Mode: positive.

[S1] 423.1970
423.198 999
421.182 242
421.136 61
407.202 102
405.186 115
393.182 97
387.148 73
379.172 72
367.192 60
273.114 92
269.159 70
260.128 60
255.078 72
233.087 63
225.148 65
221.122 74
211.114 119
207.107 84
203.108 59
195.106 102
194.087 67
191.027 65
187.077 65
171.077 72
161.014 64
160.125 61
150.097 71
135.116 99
Best ion formula, uncertain: C20H32NaO8+. A better scan would help confirm this. Observed at 3.1 min.

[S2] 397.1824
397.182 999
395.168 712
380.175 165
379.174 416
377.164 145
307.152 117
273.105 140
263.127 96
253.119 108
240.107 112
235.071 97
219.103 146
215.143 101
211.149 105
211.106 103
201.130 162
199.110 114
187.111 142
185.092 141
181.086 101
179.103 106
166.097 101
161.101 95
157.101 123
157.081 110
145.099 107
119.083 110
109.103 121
Best ion formula, uncertain: C18H30NaO8+. Observed at 3.1 min.

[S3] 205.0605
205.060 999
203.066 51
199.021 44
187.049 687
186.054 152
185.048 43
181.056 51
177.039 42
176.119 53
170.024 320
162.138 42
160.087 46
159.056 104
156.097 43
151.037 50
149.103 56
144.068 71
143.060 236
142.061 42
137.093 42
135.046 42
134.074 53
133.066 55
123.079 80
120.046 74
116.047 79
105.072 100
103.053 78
Likely formula C10H8N2O3 ([M+H]+, ion C10H9N2O3+). Observed at 3.2 min.

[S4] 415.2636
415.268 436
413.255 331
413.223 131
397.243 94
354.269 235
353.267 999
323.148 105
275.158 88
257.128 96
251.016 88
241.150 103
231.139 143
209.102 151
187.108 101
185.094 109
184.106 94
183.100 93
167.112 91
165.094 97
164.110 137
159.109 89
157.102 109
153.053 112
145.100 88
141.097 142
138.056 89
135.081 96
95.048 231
Small ions: 157.102 C12H13+, 145.100 C11H13+, 135.081 C9H11O+. Observed at 3.2 min.

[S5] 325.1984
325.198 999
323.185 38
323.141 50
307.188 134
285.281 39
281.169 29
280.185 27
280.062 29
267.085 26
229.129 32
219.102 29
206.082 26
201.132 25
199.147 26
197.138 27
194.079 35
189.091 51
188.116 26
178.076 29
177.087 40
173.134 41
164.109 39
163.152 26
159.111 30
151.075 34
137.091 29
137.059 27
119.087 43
Best ion formula, uncertain: C16H30NaO5+. A better scan would help confirm this. Observed at 3.2 min.

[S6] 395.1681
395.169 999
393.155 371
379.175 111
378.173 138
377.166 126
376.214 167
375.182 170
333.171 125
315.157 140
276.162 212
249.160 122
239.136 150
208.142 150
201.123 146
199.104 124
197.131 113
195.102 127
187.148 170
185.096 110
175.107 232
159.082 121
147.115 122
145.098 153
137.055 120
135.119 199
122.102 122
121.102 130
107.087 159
Best ion formula, uncertain: C18H28NaO8+. A better scan would help confirm this. Observed at 3.3 min.

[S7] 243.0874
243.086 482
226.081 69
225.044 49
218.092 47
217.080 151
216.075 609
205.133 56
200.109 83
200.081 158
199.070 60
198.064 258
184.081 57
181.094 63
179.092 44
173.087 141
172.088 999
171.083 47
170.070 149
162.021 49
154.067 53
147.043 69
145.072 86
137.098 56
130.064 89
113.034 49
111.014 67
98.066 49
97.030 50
Tentatively lumichrome, Cc1cc2nc3[nH]c(=O)[nH]c(=O)c3nc2cc1C (C12H10N4O2, [M+H]+). Observed at 3.3 min.

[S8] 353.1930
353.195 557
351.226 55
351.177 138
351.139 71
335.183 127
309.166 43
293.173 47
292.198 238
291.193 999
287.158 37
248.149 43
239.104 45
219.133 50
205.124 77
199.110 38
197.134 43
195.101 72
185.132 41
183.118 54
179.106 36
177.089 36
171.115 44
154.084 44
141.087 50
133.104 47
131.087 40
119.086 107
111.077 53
Best ion formula, uncertain: C17H30NaO6+. Observed at 3.4 min.
Annotated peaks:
  111.077 C5H12NaO+
  119.086 C9H11+
  183.118 C14H15+ loss of C3H15NaO6
  185.132 C14H17+ loss of C3H13NaO6
  195.101 C11H15O3+ loss of C6H15NaO3
  291.193 C16H28NaO3+ loss of CH2O3
  293.173 C15H26NaO4+ loss of C2H4O2
  309.166 C15H26NaO5+ loss of C2H4O
  335.183 C17H28NaO5+ loss of H2O
  353.195 C17H30NaO6+ (precursor)

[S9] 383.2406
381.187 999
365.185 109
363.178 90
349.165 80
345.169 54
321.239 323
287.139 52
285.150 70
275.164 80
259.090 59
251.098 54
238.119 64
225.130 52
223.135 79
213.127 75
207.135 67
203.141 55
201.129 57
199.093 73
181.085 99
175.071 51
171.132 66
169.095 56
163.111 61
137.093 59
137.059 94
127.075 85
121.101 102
Small ions: 127.075 C7H11O2+, 121.101 C9H13+. Observed at 3.5 min.

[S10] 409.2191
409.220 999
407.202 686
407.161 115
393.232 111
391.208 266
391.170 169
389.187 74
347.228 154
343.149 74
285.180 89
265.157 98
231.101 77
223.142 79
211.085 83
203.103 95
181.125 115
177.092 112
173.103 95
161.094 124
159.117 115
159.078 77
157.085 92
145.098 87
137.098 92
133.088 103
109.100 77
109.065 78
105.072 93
Best ion formula, uncertain: C20H34NaO7+. Observed at 3.5 min.

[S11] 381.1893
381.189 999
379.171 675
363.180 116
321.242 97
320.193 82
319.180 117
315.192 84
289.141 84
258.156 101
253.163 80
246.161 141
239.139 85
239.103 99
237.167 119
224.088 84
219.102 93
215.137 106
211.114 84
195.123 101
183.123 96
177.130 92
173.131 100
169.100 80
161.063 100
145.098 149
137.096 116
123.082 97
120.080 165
Small ions: 137.096 C9H13O+. Observed at 3.5 min.

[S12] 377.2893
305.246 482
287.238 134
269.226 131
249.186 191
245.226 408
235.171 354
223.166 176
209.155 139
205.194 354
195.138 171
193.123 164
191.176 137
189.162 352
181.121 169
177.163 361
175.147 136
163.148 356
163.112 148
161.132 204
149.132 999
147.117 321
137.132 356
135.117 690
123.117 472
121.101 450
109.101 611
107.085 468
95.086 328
Best ion formula, uncertain: C20H41O6+. Another ion of the same compound would help confirm this. Observed at 3.6 min.
Annotated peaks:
  107.085 C8H11+
  109.101 C8H13+
  121.101 C9H13+
  123.117 C9H15+
  135.117 C10H15+
  137.132 C10H17+
  147.117 C11H15+
  149.132 C11H17+
  161.132 C12H17+
  163.112 C11H15O+
  163.148 C12H19+
  193.123 C12H17O2+ loss of C8H24O4
  195.138 C12H19O2+ loss of C8H22O4
  205.194 C15H25+ loss of C5H16O6
  245.226 C18H29+ loss of C2H12O6
  287.238 C20H31O+ loss of H10O5
  305.246 C20H33O2+ loss of H8O4

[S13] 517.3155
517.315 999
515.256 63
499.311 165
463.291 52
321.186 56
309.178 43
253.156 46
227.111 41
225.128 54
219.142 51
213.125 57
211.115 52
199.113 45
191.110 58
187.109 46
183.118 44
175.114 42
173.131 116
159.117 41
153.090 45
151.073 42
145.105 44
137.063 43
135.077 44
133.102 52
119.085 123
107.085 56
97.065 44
Composition C30H45O7+; not identified further. A better scan would help confirm this. Observed at 3.6 min.

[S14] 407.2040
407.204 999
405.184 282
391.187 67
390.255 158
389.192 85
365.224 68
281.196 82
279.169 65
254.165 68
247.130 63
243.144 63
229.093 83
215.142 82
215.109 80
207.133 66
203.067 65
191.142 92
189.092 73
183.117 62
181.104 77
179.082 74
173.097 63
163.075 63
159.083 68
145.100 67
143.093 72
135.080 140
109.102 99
Best ion formula, uncertain: C22H31O7+. A better scan would help confirm this. Observed at 3.7 min.

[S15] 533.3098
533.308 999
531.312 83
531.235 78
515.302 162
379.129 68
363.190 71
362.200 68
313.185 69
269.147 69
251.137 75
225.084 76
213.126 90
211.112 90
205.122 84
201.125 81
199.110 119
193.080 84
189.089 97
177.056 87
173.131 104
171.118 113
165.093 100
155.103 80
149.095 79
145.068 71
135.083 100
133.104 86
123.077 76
Best ion formula, uncertain: C30H45O8+. A better scan would help confirm this. Observed at 3.7 min.

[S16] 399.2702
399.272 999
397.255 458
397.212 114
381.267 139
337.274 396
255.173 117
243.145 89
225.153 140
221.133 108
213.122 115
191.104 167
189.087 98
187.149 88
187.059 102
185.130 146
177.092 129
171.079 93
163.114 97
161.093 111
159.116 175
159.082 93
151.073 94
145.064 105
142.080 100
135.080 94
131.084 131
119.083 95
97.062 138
Best ion formula, uncertain: C20H40NaO6+. A better scan would help confirm this. Observed at 3.7 min.

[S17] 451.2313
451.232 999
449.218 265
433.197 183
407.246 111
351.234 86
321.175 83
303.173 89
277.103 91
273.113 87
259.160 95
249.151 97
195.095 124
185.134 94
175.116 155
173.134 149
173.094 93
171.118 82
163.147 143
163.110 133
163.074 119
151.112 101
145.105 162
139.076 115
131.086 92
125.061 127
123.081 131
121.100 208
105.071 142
Composition C22H36NaO8+; not identified further. A better scan would help confirm this. Observed at 3.8 min.

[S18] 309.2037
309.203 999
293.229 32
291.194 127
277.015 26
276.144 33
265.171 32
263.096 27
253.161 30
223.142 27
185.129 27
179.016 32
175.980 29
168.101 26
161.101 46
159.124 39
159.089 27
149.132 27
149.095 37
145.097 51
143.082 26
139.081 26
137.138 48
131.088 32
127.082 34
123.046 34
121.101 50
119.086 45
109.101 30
Mass differences fit H2O to 291.194. Small ions: 145.097 C6H13N2O2+, 109.101 C8H13+. Observed at 3.8 min.

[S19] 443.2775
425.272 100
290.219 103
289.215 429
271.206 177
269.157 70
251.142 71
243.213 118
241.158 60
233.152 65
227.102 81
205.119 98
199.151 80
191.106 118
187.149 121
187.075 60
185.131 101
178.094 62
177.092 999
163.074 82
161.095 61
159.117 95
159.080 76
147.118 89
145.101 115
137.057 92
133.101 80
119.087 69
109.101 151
Best ion formula, uncertain: C27H39O5+. Likely class: Prenol lipids. Observed at 3.8 min.
Annotated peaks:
  109.101 C8H13+
  133.101 C10H13+
  145.101 C11H13+
  147.118 C11H15+
  159.080 C11H11O+
  159.117 C12H15+
  161.095 C11H13O+
  163.074 C10H11O2+
  177.092 C11H13O2+
  185.131 C14H17+
  187.075 C12H11O2+
  191.106 C12H15O2+
  241.158 C17H21O+
  251.142 C18H19O+ loss of C9H20O4
  271.206 C19H27O+ loss of C8H12O4
  289.215 C19H29O2+ loss of C8H10O3
Ranked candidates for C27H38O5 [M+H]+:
  0.14 CC(=CCc1cc(O)cc(C)c1O)CC(=O)CC1(C)CCCC1(C)C(=O)C=CC(C)(C)O
  0.04 C=C(CCC=C(C)C(O)C(O)C=C(C)C)C(=O)CCC1(C)CCc2cc(O)cc(C)c2O1
  0.03 Cc1cc(O)cc2c1OC(C)(CC1=C3CC(O)C(C)(C)OC1C(C)(C)CCCC3=O)CC2
  0.79 something else

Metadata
Organism or sample type: Atta texana
MS platform: maXis
Sample: material: fungus garden; setting: fungus garden layer B; extract: dichloromethane-methanol (2:1); method: C18 reversed phase LC, maXis Q-TOF, ESI positive
Study: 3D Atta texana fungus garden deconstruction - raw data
